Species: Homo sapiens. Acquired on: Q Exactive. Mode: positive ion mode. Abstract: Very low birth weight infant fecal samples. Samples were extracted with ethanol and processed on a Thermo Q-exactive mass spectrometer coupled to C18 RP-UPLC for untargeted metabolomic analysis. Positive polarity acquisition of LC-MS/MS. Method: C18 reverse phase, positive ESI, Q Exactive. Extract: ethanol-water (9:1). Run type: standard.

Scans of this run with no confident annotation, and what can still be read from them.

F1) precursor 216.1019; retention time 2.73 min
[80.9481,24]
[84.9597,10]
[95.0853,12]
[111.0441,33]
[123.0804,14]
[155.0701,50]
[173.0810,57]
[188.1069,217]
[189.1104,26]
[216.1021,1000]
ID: Ion formula probably C13H14NO2+. Estimated probability 0.53.
Assigned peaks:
95.0853: C7H11+
111.0441: C6H7O2+
123.0804: C8H11O+ (loss of C5H3NO)
188.1069: C12H14NO+ (loss of CO)
216.1021: C13H14NO2+ (precursor)

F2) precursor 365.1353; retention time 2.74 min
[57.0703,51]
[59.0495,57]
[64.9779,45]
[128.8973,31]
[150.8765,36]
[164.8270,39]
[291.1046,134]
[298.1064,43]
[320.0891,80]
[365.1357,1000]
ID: Ion formula probably C20H22NaO5+. A better scan would help confirm this.

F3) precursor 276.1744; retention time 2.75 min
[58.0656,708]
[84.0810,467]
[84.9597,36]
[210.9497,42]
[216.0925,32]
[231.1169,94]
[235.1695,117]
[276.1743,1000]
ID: [M+H]+ of C20H21N; best candidate, uncertain: cyclobenzaprine, CN(C)CCC=C1c2ccccc2C=Cc2ccccc21. Estimated probability 0.54.
Chance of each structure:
54% cyclobenzaprine, CN(C)CCC=C1c2ccccc2C=Cc2ccccc21 as [M+H]+
12% E-10-Hydroxyamitriptyline, CN(C)CCC=C1c2ccccc2CC(O)c2ccccc21 as [M+H-H2O]+
34% other
Assigned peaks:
58.0656: C3H8N+
84.0810: C5H10N+
231.1169: C18H15+ (loss of C2H7N)
276.1743: C20H22N+ (precursor)

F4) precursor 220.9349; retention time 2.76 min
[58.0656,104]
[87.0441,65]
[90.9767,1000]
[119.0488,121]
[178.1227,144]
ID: No confident match or formula.

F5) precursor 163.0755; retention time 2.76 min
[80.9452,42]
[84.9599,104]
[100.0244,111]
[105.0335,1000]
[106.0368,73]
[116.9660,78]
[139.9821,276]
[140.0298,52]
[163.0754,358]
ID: Composition C10H11O2+; not identified further. A better scan would help confirm this. Estimated probability 0.96.
Chance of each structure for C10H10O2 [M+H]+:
30% Allyl benzoate, C=CCOC(=O)c1ccccc1
4% Benzoylacetone, CC(=O)CC(=O)c1ccccc1
66% other
Assigned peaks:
105.0335: C7H5O+ (loss of C3H6O)
163.0754: C10H11O2+ (precursor)

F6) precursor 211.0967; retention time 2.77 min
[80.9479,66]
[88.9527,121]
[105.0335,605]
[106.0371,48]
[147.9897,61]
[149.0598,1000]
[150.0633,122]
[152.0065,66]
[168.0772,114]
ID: [M+H]+ of C11H14O4; a weak lead is 2-(2-Hydroxyethoxy)ethyl benzoate, O=C(OCCOCCO)c1ccccc1 or something close to it. Estimated probability 0.52.
Chance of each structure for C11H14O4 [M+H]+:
43% 2-(2-Hydroxyethoxy)ethyl benzoate, O=C(OCCOCCO)c1ccccc1
57% other
Assigned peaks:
105.0335: C7H5O+
149.0598: C9H9O2+ (loss of C2H6O2)
168.0772: C9H12O3+•

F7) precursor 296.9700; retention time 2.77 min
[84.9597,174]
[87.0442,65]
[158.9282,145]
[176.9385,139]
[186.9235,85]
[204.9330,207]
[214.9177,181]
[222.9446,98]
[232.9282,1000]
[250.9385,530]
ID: Reads as inorganic or metal-containing ion. Estimated probability 0.80.

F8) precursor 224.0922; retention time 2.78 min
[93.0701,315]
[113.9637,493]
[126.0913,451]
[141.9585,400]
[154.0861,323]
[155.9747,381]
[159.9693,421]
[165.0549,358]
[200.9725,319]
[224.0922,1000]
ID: Ion formula probably C11H14NO4+. The call may need more than this one scan.

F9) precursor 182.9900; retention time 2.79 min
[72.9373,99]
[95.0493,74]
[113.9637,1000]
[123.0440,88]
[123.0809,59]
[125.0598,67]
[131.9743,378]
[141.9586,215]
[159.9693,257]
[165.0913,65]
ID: Reads as inorganic or metal-containing ion. A better scan would help confirm this. Estimated probability 0.78.

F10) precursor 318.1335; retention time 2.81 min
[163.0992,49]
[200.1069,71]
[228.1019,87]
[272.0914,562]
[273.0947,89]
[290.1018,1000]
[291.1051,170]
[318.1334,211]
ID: Ion C17H20NO5+, likely [M+H]+ of C17H19NO5; structure open. Estimated probability 0.88.
Assigned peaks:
200.1069: C13H14NO+
228.1019: C14H14NO2+ (loss of C3H6O3)
272.0914: C15H14NO4+ (loss of C2H6O)
290.1018: C15H16NO5+ (loss of C2H4)
318.1334: C17H20NO5+ (precursor)

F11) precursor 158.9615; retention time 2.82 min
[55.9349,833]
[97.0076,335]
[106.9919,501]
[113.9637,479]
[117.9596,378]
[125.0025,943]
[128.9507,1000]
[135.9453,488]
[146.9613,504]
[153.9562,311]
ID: Reads as inorganic or metal-containing ion. Estimated probability 0.80.

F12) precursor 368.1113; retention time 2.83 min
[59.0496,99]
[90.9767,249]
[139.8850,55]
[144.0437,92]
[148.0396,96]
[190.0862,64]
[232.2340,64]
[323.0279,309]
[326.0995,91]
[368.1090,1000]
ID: Composition C18H19NNaO6+; not identified further. This ion alone may not settle the call.

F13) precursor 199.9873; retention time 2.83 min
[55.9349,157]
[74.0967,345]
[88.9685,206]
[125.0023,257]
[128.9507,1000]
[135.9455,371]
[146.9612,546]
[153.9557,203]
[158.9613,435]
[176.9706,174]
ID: Reads as inorganic or metal-containing ion. Estimated probability 0.80.

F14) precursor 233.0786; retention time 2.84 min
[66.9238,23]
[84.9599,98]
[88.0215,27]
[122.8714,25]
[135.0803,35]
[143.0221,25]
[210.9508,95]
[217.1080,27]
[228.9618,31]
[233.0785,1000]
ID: Composition C11H14NaO4+; not identified further. This ion alone may not settle the call.

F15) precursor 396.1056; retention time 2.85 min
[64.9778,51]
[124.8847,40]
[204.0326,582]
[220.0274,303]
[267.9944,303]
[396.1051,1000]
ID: Ion formula probably C19H19NNaO7+. This ion alone may not settle the call.

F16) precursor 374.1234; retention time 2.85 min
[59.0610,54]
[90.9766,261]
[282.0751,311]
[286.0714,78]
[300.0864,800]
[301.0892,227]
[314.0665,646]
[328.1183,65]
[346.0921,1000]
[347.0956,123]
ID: Ion C19H20NO7+, likely [M+H]+ of C19H19NO7; structure open. Estimated probability 0.78.
Assigned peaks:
282.0751: C16H12NO4+ (loss of C3H8O3)
286.0714: C15H12NO5+ (loss of C4H8O2)
300.0864: C16H14NO5+ (loss of C3H6O2)
314.0665: C16H12NO6+ (loss of C3H8O)
328.1183: C18H18NO5+ (loss of CH2O2)
346.0921: C17H16NO7+ (loss of C2H4)

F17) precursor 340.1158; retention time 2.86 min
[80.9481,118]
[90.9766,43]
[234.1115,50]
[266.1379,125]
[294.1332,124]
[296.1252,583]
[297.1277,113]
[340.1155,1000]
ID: Ion formula probably C17H19NNaO5+. Estimated probability 0.68.
Assigned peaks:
296.1252: C16H19NNaO3+ (loss of CO2)
340.1155: C17H19NNaO5+ (precursor)

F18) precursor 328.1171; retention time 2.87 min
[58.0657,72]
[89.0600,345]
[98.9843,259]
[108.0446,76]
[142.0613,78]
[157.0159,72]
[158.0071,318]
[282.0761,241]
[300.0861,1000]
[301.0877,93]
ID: Ion formula probably C18H18NO5+. Estimated probability 0.63.
Assigned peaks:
58.0657: C3H8N+
108.0446: C6H6NO+
282.0761: C16H12NO4+ (loss of C2H6O)
300.0861: C16H14NO5+ (loss of C2H4)

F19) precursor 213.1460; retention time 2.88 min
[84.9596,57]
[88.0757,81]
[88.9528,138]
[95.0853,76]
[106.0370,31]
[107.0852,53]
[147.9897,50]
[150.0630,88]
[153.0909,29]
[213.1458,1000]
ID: Ion formula probably C10H22NaO3+. This ion alone may not settle the call.

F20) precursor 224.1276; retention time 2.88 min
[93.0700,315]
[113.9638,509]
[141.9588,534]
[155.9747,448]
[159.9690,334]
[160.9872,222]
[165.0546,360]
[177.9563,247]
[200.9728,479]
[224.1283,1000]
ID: Composition C12H18NO3+; not identified further. A better scan would help confirm this. Much of the strong signal is not assigned to this ion.

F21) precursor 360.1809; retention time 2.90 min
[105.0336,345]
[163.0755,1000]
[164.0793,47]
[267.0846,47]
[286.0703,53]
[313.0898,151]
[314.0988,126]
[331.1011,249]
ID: Ion C20H26NO5+, likely [M+NH4]+ of C20H22O5; structure open. A better scan would help confirm this. Estimated probability 0.84.
Chance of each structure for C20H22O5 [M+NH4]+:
25% Di(propylene glycol) dibenzoate, CC(COCC(C)OC(=O)c1ccccc1)OC(=O)c1ccccc1
11% 2-(2-benzoyloxypropoxy)propyl benzoate, CC(COC(=O)c1ccccc1)OCC(C)OC(=O)c1ccccc1
8% 3-(3-benzoyloxypropoxy)propyl benzoate, O=C(OCCCOCCCOC(=O)c1ccccc1)c1ccccc1
4% 2-(1-benzoyloxypropan-2-yloxy)propyl benzoate, CC(COC(=O)c1ccccc1)OC(C)COC(=O)c1ccccc1
52% other
Assigned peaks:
105.0336: C7H5O+
163.0755: C10H11O2+

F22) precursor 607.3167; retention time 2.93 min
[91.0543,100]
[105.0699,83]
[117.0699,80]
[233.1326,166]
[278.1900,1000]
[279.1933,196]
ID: By mass alone: 117.0699 C9H9+, 105.0699 C8H9+, 91.0543 C7H7+.

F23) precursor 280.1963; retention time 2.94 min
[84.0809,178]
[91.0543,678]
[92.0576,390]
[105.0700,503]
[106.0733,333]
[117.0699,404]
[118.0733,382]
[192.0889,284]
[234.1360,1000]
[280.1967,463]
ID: No confident match or formula.

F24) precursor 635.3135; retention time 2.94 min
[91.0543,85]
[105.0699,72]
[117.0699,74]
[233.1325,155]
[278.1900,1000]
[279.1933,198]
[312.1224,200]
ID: By mass alone: 117.0699 C9H9+, 105.0699 C8H9+, 91.0543 C7H7+.

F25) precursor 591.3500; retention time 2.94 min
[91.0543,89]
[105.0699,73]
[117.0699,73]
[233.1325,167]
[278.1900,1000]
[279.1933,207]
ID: By mass alone: 117.0699 C9H9+, 105.0699 C8H9+, 91.0543 C7H7+.

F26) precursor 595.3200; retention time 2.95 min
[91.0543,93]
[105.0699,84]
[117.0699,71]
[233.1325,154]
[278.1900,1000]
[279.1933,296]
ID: By mass alone: 117.0699 C9H9+, 105.0699 C8H9+, 91.0543 C7H7+.

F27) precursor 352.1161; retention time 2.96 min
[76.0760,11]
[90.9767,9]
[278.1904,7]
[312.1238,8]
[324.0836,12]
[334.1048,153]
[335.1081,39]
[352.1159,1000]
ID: Ion C18H19NNaO5+, likely [M+Na]+ of C18H19NO5; structure open. Estimated probability 0.74.
Assigned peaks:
76.0760: C3H10NO+
312.1238: C18H18NO4+ (loss of HNaO)
324.0836: C16H15NNaO5+ (loss of C2H4)
334.1048: C18H17NNaO4+ (loss of H2O)
352.1159: C18H19NNaO5+ (precursor)

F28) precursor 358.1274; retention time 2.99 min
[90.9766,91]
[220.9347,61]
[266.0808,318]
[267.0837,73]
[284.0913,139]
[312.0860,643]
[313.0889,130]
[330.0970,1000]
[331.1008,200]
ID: Ion C19H20NO6+, likely [M+H]+ of C19H19NO6; structure open. Estimated probability 0.88.
Chance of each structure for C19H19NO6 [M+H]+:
10% CCOC(=O)c1cn2c(cc1=O)-c1cc3c(cc1CC2)OCC(O)CO3
90% other
Assigned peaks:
266.0808: C16H12NO3+ (loss of C3H8O3)
284.0913: C16H14NO4+ (loss of C3H6O2)
312.0860: C17H14NO5+ (loss of C2H6O)
330.0970: C17H16NO6+ (loss of C2H4)

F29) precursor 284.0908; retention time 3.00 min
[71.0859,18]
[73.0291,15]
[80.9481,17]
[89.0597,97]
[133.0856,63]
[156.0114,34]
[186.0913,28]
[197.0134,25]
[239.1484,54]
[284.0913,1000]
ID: By mass alone: 89.0597 C4H9O2+, 73.0291 C3H5O2+, 71.0859 C5H11+. Often a marker: 89.0597 (polyethylene glycol unit); isomers are possible.

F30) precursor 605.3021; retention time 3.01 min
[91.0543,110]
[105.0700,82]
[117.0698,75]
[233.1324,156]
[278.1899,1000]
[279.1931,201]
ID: By mass alone: 117.0698 C9H9+, 105.0700 C8H9+, 91.0543 C7H7+.

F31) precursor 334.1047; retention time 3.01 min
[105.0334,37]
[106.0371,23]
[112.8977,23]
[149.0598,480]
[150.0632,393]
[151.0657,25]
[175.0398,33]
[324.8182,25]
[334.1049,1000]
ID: Ion C18H17NNaO4+, likely [M+Na]+ of C18H17NO4; structure open. This ion alone may not settle the call. Estimated probability 0.88.
Assigned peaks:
105.0334: C7H5O+
149.0598: C9H9O2+
175.0398: C10H7O3+
334.1049: C18H17NNaO4+ (precursor)

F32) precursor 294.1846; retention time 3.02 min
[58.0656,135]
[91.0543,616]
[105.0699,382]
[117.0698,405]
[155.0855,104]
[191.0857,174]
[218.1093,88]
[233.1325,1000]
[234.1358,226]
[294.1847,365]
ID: [M+H]+ of C20H23NO, probably Amitriptylinoxide, C[N+](C)([O-])CCC=C1c2ccccc2CCc2ccccc21. Estimated probability 0.83.
Chance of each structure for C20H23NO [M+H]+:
83% Amitriptylinoxide, C[N+](C)([O-])CCC=C1c2ccccc2CCc2ccccc21
17% other
Assigned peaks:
58.0656: C3H8N+ dimethyliminium
91.0543: C7H7+ benzyl/tropylium
105.0699: C8H9+
117.0698: C9H9+
155.0855: C12H11+
191.0857: C15H11+
233.1325: C18H17+ (loss of C2H7NO)
294.1847: C20H24NO+ (precursor)

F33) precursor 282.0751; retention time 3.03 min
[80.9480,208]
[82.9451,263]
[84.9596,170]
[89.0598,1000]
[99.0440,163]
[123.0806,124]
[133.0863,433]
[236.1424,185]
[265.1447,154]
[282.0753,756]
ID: By mass alone: 89.0598 C4H9O2+. Often a marker: 89.0598 (polyethylene glycol unit); isomers are possible.

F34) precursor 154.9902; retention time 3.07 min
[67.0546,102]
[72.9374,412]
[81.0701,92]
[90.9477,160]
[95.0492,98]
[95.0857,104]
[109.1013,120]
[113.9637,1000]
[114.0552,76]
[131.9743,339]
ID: Probably not a sample metabolite as such: iron adduct ion, FeC4H7N2O+. Estimated probability 0.96.
